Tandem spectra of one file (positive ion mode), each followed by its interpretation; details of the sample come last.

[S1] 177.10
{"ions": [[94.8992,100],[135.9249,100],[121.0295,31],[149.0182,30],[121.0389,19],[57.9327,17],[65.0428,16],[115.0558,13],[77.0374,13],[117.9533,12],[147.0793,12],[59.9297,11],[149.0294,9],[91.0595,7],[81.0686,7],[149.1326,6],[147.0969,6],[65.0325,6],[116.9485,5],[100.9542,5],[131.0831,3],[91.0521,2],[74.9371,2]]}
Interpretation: Unknown. Retention time: 16.3 min.

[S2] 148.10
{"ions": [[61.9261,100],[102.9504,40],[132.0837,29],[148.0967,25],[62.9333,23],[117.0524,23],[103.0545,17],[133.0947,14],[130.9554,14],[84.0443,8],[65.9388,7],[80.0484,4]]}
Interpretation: Reads as inorganic or metal-containing ion. This scan alone may not settle the call. (p = 0.78). Retention time: 16.2 min.

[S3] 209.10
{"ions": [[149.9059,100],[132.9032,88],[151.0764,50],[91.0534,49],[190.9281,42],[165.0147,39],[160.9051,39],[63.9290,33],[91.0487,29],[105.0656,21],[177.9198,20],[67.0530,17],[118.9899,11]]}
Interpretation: Reads as inorganic or metal-containing ion. This scan alone may not settle the call. (p = 0.78). Retention time: 16.3 min.

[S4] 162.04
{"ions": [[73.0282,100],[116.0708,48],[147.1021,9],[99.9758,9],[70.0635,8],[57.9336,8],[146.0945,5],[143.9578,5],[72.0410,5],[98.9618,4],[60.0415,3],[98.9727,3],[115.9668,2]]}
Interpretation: Small ions: 73.0282 C3H5O2+. Retention time: 16.3 min.

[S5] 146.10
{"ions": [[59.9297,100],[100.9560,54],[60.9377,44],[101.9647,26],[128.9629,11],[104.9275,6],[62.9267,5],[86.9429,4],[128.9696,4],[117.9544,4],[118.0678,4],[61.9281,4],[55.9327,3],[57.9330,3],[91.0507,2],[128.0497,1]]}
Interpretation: Reads as inorganic or metal-containing ion. (p = 0.80). Retention time: 16.2 min.

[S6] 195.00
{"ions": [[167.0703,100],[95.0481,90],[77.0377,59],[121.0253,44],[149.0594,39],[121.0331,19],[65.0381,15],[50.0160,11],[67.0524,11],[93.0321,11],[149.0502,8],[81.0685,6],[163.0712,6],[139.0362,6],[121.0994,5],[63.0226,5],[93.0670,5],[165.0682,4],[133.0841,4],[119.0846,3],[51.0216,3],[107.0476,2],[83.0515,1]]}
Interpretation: No annotation. Retention time: 16.3 min.

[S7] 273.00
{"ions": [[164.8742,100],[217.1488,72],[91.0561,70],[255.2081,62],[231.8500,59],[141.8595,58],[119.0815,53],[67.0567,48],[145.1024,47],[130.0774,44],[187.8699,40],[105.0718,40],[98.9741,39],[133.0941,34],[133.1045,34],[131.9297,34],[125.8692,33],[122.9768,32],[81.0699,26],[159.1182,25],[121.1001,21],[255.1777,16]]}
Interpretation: Reads as inorganic or metal-containing ion. This scan alone may not settle the call. (p = 0.78). Retention time: 16.3 min.

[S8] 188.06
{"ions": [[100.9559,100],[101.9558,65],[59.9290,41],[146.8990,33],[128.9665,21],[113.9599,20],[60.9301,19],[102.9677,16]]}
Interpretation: Reads as inorganic or metal-containing ion. (p = 0.80). Retention time: 16.3 min.

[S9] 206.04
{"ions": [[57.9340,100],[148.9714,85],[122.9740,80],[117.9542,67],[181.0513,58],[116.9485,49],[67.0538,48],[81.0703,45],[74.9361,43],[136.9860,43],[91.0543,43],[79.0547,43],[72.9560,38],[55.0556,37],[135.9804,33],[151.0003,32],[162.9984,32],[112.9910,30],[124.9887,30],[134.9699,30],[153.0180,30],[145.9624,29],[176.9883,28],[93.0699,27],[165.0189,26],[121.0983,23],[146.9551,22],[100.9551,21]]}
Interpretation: Small ions: 91.0543 C7H7+. Retention time: 16.3 min.

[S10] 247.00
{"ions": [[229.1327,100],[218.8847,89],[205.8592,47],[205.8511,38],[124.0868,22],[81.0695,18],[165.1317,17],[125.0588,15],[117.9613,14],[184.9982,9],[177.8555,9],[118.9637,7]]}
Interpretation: Reads as inorganic or metal-containing ion. This scan alone may not settle the call. (p = 0.78). Retention time: 16.3 min.

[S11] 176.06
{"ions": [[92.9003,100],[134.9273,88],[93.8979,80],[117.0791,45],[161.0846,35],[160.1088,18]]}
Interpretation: Reads as inorganic or metal-containing ion. This scan alone may not settle the call. (p = 0.78). Retention time: 16.3 min.

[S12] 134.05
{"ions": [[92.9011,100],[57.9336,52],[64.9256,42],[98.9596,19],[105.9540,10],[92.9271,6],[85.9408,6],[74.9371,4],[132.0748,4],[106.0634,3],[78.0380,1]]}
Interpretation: Reads as inorganic or metal-containing ion. (p = 0.80). Retention time: 16.3 min.

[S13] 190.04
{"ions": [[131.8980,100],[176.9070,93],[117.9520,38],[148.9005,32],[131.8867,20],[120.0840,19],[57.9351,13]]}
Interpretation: Reads as inorganic or metal-containing ion. This scan alone may not settle the call. (p = 0.78). Retention time: 16.3 min.

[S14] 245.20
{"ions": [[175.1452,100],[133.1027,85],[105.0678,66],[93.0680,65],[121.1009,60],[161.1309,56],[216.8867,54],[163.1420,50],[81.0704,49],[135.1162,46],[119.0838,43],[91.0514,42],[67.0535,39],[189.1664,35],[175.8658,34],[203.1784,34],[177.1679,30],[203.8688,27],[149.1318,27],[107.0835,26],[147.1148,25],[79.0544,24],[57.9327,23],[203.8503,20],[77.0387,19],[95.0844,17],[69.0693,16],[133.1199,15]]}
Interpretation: Reads as inorganic or metal-containing ion. This scan alone may not settle the call. (p = 0.78). Retention time: 16.3 min.

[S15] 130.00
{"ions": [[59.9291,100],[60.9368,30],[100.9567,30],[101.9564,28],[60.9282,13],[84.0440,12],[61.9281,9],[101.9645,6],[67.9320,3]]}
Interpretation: Reads as inorganic or metal-containing ion. (p = 0.80). Retention time: 16.3 min.

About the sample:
Source: Mus musculus
Instrument: ABI Sciex 5600 TripleTOF
Genotype: wild type
Material: serum
Treatment: none (chow diet)
Run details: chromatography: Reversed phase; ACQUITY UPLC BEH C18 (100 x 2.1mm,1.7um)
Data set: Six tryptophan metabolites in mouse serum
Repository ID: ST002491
